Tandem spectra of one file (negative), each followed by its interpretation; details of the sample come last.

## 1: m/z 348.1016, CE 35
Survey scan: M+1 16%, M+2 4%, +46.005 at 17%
304.1247:808 207.0773:999[C10H11N2O3-]
Interpretation: [M-H]- of C16H19N3O4S; a weak lead is Ampicillin, CC1(C)SC2C(NC(=O)C(N)c3ccccc3)C(=O)N2C1C(=O)O or something close to it. This scan alone may not settle the call. Estimated probability 0.56. Elutes at 1520 s.
Chance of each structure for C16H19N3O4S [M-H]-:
  Ampicillin, CC1(C)SC2C(NC(=O)C(N)c3ccccc3)C(=O)N2C1C(=O)O 56%
  CC1(C)SC2CN(NC(=O)Cc3ccccc3)C(=O)N2C1C(=O)O 3%
  CC1(C(=O)O)CSC2C(NC(=O)C(N)c3ccccc3)C(=O)N2C1 3%
  none of these 38%

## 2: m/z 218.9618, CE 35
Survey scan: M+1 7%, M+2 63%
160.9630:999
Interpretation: Tentatively 2,4-Dichlorophenoxyacetic acid, O=C(O)COc1ccc(Cl)cc1Cl (C8H6Cl2O3, [M-H]-). Much of the strong signal is not assigned to this ion. Elutes at 1520 s.

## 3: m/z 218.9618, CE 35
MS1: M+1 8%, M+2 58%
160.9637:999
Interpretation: Tentative composition C8H5Cl2O3-. Much of the strong signal is not assigned to this ion. Elutes at 1522 s.

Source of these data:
Listed for the study as a whole: Jatropha curcas, blank sample
Mass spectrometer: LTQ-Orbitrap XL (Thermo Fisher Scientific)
Sample metadata: tissue: fruit; organism: Jatropha curcas; isolate: KDRI2022_SE15_JC0003; dev stage: stage 3
Title: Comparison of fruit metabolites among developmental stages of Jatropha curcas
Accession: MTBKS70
